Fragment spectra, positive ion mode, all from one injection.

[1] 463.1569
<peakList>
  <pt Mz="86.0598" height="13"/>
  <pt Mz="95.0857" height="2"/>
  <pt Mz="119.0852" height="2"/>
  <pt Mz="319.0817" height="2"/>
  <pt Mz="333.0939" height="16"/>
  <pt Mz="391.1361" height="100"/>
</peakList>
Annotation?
Small ions: 86.0598 C4H8NO+. It comes off at 15.1 min.

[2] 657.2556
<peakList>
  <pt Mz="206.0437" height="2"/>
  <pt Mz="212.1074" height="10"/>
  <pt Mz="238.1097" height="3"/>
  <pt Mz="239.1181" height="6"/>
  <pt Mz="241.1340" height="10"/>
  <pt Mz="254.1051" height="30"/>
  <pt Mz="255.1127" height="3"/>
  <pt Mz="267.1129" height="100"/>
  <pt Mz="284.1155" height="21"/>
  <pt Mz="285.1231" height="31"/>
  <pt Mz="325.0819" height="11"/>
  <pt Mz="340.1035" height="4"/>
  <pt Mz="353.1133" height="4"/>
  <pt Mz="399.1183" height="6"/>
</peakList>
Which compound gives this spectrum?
Tentative composition C35H37N4O9+. Likely class: Tetrapyrroles and derivatives. It comes off at 15.2 min.
Fragment ions: 399.1183 C20H19N2O7+ | 353.1133 C19H17N2O5+ | 325.0819 C17H13N2O5+ | 285.1231 C16H17N2O3+ | 284.1155 C16H16N2O3+• | 267.1129 C16H15N2O2+ | 254.1051 C15H14N2O2+• | 241.1340 C15H17N2O+ | 239.1181 C15H15N2O+ | 212.1074 C14H14NO+

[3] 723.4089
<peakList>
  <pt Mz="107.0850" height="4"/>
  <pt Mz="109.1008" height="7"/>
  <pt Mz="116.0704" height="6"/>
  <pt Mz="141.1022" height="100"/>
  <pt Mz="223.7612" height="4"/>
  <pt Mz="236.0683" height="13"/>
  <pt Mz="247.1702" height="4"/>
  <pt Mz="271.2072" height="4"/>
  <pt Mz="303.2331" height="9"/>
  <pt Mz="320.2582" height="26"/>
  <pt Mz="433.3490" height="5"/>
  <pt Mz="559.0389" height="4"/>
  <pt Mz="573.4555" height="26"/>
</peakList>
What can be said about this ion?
Small ions: 141.1022 C7H13N2O+, 116.0704 C5H10NO2+, 109.1008 C8H13+. It comes off at 15.2 min.

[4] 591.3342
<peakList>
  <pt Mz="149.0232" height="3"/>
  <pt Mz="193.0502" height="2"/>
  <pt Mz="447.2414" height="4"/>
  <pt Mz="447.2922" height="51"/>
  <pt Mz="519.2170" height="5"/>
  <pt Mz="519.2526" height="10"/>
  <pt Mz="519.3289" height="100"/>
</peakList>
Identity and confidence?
Composition C27H52NaO12+; not identified further. This ion alone may not settle the call. Much of the strong signal is not assigned to this ion. It comes off at 15.2 min.

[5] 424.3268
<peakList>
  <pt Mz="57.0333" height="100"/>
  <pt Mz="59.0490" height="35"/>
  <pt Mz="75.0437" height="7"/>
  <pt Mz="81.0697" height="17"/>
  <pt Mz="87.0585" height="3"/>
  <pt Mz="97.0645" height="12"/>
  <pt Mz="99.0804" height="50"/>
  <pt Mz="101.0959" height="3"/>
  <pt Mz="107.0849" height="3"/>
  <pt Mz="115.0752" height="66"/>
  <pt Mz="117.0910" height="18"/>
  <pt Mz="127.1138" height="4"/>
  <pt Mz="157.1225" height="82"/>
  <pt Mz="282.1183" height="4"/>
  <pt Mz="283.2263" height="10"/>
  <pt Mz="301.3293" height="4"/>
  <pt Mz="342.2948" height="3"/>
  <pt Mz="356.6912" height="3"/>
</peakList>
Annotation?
[M+NH4]+ of C21H42O7; best candidate, uncertain: C=CCOCC(C)OCC(C)OCC(C)OCC(C)OCC(C)OCC(C)O. Likely class: Organooxygen compounds. It comes off at 15.3 min.
Possible structures for C21H42O7 [M+NH4]+ (probability): C=CCOCC(C)OCC(C)OCC(C)OCC(C)OCC(C)OCC(C)O: 0.62 | C=CCOC(C)COC(C)COC(C)COC(C)COC(C)COC(C)CO (in silico): 0.03 | something else: 0.35
Fragment ions: 157.1225 C9H17O2+ | 117.0910 C6H13O2+ | 115.0752 C6H11O2+ | 99.0804 C6H11O+ | 97.0645 C6H9O+ | 81.0697 C6H9+ | 75.0437 C3H7O2+ | 59.0490 C3H7O+ | 57.0333 C3H5O+

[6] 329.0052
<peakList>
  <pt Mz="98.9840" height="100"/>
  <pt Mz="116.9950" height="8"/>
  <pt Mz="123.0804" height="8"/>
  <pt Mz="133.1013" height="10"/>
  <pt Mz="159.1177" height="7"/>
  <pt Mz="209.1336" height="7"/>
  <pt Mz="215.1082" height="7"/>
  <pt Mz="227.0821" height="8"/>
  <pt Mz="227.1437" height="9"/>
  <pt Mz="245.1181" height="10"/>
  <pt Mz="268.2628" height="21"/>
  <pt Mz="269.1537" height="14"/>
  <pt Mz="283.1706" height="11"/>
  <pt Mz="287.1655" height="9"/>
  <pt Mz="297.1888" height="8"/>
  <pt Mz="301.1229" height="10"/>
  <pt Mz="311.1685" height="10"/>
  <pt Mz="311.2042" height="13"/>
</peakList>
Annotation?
Small ions: 123.0804 C8H11O+. It comes off at 15.3 min.

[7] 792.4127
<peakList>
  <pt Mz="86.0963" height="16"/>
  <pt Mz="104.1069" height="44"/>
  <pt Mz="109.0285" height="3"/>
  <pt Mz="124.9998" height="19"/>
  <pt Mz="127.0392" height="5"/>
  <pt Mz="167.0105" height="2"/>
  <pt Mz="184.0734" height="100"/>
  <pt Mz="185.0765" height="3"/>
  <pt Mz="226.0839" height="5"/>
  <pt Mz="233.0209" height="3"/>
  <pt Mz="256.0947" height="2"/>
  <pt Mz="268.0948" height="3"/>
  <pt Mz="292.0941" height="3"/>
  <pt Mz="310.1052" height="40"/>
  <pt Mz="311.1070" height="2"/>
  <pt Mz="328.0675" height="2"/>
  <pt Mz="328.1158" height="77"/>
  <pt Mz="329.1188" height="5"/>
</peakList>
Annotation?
Small ions: 104.1069 C5H14NO+, 86.0963 C5H12N+. Often a marker: 104.1069 (choline); isomers are possible. It comes off at 15.4 min.

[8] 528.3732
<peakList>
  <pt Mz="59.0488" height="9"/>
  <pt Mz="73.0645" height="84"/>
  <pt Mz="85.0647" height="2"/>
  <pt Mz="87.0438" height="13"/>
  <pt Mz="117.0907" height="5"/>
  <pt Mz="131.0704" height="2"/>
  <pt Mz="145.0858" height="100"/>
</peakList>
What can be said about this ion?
C25H54NO10+; most likely C25H50O10 as [M+NH4]+. No structure assigned. It comes off at 15.5 min.
Fragment ions: 145.0858 C7H13O3+ | 117.0907 C6H13O2+ | 87.0438 C4H7O2+ | 73.0645 C4H9O+ | 59.0488 C3H7O+

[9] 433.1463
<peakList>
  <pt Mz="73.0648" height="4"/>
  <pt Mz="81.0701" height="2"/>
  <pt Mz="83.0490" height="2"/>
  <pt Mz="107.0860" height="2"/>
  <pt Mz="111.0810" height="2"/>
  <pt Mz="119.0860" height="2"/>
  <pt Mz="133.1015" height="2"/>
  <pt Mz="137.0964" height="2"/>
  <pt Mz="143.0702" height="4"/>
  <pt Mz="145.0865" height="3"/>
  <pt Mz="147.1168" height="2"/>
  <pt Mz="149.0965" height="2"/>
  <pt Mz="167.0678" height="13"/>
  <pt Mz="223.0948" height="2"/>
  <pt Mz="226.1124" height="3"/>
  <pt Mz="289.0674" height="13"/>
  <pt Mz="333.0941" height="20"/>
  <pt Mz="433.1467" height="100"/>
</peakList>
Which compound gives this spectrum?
Tentative composition C20H26NaO9+. It comes off at 15.5 min.
Fragment ions: 433.1467 precursor | 333.0941 C15H18NaO7+ loss of C5H8O2 | 289.0674 C13H14NaO6+ loss of C7H12O3 | 167.0678 C7H12NaO3+ | 149.0965 C10H13O+ | 147.1168 C11H15+ | 145.0865 C7H13O3+ | 143.0702 C7H11O3+ | 137.0964 C9H13O+ | 133.1015 C10H13+ | 119.0860 C9H11+ | 111.0810 C7H11O+ | 107.0860 C8H11+ | 83.0490 C5H7O+ | 81.0701 C6H9+ | 73.0648 C4H9O+

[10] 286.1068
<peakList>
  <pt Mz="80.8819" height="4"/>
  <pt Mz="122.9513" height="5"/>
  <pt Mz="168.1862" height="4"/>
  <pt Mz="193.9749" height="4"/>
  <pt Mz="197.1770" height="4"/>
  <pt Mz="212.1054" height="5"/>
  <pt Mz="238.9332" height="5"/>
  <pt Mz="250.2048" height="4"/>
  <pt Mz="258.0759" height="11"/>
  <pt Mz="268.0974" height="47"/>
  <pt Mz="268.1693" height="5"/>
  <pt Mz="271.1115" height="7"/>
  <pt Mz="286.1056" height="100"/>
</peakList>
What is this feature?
[M+H]+ of C16H15NO4; best candidate, uncertain: Coumarin 343, O=C(O)c1cc2cc3c4c(c2oc1=O)CCCN4CCC3. A better scan would help confirm this. It comes off at 15.6 min.
Possible structures for C16H15NO4 [M+H]+ (probability): Coumarin 343, O=C(O)c1cc2cc3c4c(c2oc1=O)CCCN4CCC3: 0.51 | something else: 0.49
Fragment ions: 286.1056 precursor | 268.0974 C16H14NO3+ loss of H2O | 258.0759 C14H12NO4+ loss of C2H4

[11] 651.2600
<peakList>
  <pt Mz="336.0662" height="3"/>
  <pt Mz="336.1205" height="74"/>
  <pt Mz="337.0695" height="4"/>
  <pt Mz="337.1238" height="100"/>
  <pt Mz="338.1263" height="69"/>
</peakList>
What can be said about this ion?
Ranked ion formulas (unconfirmed): C27H43N2O16+ (score 0.32, explains 88%). It comes off at 15.7 min.

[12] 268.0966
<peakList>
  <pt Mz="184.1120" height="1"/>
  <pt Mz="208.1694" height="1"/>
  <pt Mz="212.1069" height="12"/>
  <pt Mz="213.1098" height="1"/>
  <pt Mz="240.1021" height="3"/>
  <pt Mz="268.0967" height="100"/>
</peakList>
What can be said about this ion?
Composition C16H14NO3+; not identified further. It comes off at 15.7 min.
Possible structures for C16H15NO4 [M+H-H2O]+ (probability): Coumarin 343, O=C(O)c1cc2cc3c4c(c2oc1=O)CCCN4CCC3: 0.30 | something else: 0.70
Fragment ions: 268.0967 precursor | 240.1021 C15H14NO2+ loss of CO | 212.1069 C14H14NO+ loss of C2O2 | 184.1120 C13H14N+ loss of C3O3

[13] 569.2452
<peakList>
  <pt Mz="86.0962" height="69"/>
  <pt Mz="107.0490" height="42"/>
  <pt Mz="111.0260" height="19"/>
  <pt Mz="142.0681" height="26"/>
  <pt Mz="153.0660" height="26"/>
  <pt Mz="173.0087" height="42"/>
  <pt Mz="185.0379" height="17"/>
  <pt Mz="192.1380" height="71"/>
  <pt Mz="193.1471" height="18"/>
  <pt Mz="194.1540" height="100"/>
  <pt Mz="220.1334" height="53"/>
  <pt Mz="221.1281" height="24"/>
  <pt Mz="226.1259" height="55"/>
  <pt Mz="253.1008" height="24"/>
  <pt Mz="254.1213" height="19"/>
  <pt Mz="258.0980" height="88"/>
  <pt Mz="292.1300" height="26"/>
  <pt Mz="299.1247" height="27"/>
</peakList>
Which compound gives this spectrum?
C26H41N4O6S2+; most likely C26H40N4O6S2 as [M+H]+. No structure assigned. It comes off at 15.8 min.
Fragment ions: 299.1247 C14H23N2OS2+ | 258.0980 C12H20NOS2+ | 254.1213 C13H20NO2S+ | 226.1259 C12H20NOS+ | 221.1281 C12H17N2O2+ | 220.1334 C13H18NO2+ | 194.1540 C12H20NO+ | 193.1471 C7H21N4S+ | 192.1380 C12H18NO+ | 153.0660 C7H9N2O2+ | 142.0681 C7H12NS+ | 111.0260 C6H7S+ | 107.0490 C7H7O+ | 86.0962 C5H12N+

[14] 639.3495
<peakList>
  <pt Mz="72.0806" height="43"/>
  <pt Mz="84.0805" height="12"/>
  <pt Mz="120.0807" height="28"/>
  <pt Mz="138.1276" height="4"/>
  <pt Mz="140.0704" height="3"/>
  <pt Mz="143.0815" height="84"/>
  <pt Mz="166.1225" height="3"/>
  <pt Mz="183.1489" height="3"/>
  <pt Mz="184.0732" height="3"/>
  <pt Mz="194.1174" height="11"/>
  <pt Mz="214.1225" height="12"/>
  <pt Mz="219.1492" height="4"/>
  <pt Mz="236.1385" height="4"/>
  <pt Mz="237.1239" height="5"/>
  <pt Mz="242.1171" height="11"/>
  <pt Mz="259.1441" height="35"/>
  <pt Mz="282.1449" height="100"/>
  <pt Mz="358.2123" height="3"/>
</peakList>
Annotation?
Small ions: 143.0815 C6H11N2O2+, 120.0807 C8H10N+, 84.0805 C5H10N+, 72.0806 C4H10N+. Often a marker: 120.0807 (phenylalanine immonium); isomers are possible. Ranked ion formulas (unconfirmed): C33H47N6O7+ (score 0.12, explains 100%). It comes off at 15.8 min.

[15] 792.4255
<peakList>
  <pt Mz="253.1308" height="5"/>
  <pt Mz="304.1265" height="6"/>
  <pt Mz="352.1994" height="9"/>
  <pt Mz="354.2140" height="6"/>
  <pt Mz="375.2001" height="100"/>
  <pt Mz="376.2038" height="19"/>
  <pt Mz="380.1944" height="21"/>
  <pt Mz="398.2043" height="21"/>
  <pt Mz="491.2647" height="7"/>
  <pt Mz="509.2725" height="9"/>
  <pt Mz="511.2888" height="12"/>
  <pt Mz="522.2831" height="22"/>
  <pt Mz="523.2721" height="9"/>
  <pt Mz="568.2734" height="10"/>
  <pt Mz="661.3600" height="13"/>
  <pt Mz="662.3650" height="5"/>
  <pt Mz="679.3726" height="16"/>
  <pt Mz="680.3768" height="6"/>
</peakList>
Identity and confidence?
C39H59N7NaO9+; most likely C39H59N7O9 as [M+Na]+. No structure assigned. It comes off at 15.8 min.
Fragment ions: 661.3600 C37H49N4O7+ loss of C2H10N3NaO2 | 523.2721 C23H40N4NaO8+ | 380.1944 C20H27N3NaO3+ | 352.1994 C19H27N3NaO2+ | 304.1265 C13H19N3NaO4+ | 253.1308 C14H18N2NaO+

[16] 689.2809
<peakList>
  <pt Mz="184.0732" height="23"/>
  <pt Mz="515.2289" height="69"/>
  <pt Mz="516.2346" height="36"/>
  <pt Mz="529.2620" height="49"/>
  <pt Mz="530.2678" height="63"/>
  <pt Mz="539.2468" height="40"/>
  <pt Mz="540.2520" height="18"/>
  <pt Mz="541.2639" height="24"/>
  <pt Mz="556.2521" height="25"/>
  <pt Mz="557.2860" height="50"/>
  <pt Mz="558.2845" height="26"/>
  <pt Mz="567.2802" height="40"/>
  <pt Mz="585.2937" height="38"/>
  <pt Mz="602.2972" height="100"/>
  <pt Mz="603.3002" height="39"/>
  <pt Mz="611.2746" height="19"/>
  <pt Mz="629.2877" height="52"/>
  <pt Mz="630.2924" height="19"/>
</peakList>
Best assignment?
Tentative composition C36H41N4O10+. A better scan would help confirm this. It comes off at 15.8 min.
Fragment ions: 585.2937 C35H41N2O6+ loss of CN2O4 | 558.2845 C34H40NO6+ loss of C2HN3O4 | 541.2639 C28H37N4O7+ loss of C8H4O3 | 530.2678 C34H34N4O2+• | 516.2346 C26H34N3O8+ loss of C10H7NO2 | 515.2289 C29H31N4O5+ loss of C7H10O5

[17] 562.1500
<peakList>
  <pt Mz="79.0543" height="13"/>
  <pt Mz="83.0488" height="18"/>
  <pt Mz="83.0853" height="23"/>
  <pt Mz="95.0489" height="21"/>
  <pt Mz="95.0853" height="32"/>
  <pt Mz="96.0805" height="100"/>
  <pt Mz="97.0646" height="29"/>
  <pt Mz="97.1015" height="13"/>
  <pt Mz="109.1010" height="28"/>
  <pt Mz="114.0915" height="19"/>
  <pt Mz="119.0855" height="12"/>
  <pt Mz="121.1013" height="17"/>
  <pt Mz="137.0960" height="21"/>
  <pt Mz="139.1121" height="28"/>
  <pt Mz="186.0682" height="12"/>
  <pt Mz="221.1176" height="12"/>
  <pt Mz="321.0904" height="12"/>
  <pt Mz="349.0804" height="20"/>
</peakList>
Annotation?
Small ions: 139.1121 C9H15O+, 137.0960 C9H13O+, 121.1013 C9H13+, 119.0855 C9H11+, 114.0915 C6H12NO+, 109.1010 C8H13+, 97.1015 C7H13+, 97.0646 C6H9O+, 96.0805 C6H10N+, 95.0853 C7H11+, 95.0489 C6H7O+, 83.0853 C6H11+, 83.0488 C5H7O+, 79.0543 C6H7+. It comes off at 15.9 min.

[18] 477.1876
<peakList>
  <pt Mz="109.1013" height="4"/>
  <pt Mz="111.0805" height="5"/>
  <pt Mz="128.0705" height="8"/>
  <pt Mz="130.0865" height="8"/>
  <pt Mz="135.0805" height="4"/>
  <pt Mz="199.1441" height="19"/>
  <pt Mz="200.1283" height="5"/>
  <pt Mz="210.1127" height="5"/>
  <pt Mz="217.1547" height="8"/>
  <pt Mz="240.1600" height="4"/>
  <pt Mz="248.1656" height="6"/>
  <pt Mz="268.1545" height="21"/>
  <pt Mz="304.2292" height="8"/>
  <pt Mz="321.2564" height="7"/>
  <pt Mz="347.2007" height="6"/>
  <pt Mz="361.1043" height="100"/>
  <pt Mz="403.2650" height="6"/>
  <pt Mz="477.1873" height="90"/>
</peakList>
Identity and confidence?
Small ions: 130.0865 C6H12NO2+, 128.0705 C6H10NO2+, 111.0805 C7H11O+. It comes off at 16.0 min.

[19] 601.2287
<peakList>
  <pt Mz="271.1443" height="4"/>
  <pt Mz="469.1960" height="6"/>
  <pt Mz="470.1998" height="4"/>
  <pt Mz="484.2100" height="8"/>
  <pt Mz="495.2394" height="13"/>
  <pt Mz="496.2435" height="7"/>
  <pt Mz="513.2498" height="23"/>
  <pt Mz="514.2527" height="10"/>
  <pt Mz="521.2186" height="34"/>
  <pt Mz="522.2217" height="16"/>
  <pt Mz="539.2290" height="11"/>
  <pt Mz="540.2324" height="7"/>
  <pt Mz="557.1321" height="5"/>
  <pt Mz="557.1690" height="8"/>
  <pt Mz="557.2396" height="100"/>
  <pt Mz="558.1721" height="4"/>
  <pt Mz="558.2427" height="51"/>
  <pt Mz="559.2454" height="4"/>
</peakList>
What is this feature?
C32H33N4O8+; most likely C32H32N4O8 as [M+H]+. No structure assigned. It comes off at 16.1 min.
Fragment ions: 557.2396 C31H33N4O6+ loss of CO2 | 539.2290 C31H31N4O5+ loss of CH2O3 | 521.2186 C31H29N4O4+ loss of CH4O4 | 513.2498 C30H33N4O4+ loss of C2O4 | 495.2394 C30H31N4O3+ loss of C2H2O5 | 469.1960 C25H29N2O7+ loss of C7H4N2O

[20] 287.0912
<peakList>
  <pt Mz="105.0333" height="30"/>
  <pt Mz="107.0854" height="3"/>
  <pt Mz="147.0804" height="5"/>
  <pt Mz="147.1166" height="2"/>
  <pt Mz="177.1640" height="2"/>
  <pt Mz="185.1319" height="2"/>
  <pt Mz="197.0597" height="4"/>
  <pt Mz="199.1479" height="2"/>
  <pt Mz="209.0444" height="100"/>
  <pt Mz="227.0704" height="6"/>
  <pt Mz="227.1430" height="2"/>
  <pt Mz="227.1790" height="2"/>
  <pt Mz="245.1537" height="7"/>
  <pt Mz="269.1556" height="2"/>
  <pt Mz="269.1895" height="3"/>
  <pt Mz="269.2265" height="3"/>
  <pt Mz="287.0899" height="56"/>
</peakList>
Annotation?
[M+H]+ of C16H14O5; best candidate, uncertain: methyl 2-(4-benzoyl-3-hydroxyphenoxy)acetate, COC(=O)COc1ccc(C(=O)c2ccccc2)c(O)c1. Likely class: Benzene and substituted derivatives. It comes off at 16.2 min.
Possible structures for C16H14O5 [M+H]+ (probability): methyl 2-(4-benzoyl-3-hydroxyphenoxy)acetate, COC(=O)COc1ccc(C(=O)c2ccccc2)c(O)c1: 0.62 | something else: 0.38
Fragment ions: 287.0899 precursor | 227.0704 C14H11O3+ loss of C2H4O2 | 209.0444 C10H9O5+ loss of C6H6 | 147.0804 C10H11O+ loss of C6H4O4 | 105.0333 C7H5O+ loss of C9H10O4

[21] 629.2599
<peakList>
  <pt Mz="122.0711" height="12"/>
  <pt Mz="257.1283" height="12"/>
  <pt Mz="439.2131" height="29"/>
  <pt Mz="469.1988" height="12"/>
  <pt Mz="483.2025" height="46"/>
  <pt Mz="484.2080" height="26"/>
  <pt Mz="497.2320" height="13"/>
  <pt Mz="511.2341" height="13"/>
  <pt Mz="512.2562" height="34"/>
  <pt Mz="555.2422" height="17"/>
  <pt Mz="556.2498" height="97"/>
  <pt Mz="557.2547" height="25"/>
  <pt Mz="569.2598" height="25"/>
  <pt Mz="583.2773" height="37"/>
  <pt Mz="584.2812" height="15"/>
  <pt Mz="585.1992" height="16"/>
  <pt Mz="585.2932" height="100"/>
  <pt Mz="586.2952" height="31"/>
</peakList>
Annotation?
Composition C34H37N4O8+; not identified further. A better scan would help confirm this. It comes off at 16.3 min.

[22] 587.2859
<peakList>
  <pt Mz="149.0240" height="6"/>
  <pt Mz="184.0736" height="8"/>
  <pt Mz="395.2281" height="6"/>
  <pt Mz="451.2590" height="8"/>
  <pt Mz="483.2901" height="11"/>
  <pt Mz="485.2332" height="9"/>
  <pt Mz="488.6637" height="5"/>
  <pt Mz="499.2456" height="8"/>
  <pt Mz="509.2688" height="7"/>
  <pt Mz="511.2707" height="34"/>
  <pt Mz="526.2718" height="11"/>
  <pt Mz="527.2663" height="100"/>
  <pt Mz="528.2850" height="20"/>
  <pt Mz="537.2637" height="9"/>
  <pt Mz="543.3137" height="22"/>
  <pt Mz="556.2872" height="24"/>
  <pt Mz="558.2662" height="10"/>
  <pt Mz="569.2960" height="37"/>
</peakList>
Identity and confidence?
Tentative composition C33H39N4O6+. It comes off at 16.3 min.

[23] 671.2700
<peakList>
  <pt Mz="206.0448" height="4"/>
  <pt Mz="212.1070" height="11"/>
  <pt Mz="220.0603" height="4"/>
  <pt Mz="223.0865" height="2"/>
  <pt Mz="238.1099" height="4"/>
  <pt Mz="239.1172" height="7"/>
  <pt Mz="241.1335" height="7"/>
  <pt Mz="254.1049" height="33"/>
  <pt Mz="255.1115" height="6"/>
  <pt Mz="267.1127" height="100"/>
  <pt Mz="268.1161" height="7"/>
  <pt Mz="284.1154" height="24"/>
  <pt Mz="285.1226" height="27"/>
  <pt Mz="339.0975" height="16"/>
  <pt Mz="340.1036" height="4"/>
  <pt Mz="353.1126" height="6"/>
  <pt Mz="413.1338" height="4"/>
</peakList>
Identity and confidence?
Tentative composition C36H39N4O9+. It comes off at 16.5 min.
Fragment ions: 353.1126 C19H17N2O5+ | 339.0975 C18H15N2O5+ | 285.1226 C16H17N2O3+ | 284.1154 C16H16N2O3+• | 267.1127 C16H15N2O2+ | 254.1049 C15H14N2O2+• | 241.1335 C15H17N2O+ | 239.1172 C15H15N2O+ | 212.1070 C14H14NO+

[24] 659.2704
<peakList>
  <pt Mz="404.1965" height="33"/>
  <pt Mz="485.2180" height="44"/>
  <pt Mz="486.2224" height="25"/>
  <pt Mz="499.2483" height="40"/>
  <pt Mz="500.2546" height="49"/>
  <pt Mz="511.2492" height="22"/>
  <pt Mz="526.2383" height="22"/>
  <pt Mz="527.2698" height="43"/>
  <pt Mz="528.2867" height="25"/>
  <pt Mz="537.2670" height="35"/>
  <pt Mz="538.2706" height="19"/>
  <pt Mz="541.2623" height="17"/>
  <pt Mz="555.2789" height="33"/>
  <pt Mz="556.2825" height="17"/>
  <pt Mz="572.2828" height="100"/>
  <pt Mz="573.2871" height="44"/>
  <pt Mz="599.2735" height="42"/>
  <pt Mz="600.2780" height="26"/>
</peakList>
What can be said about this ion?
Tentative composition C35H39N4O9+. A better scan would help confirm this. It comes off at 16.5 min.

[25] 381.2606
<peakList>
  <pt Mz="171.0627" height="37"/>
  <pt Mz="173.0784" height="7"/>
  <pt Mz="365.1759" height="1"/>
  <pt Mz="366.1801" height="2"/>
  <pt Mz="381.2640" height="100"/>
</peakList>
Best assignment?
Ranked ion formulas (unconfirmed): C20H38NaO5+ (score 0.21, explains 75%). It comes off at 16.5 min.

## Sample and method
Source given for the study: environmental samples
Instrument: Q Exactive
Preparation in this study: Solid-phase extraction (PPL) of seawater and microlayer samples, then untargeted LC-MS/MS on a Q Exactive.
Extract: solid-phase extraction (PPL)
Setting: seaspray mesocosm
Material: total organic matter
Project: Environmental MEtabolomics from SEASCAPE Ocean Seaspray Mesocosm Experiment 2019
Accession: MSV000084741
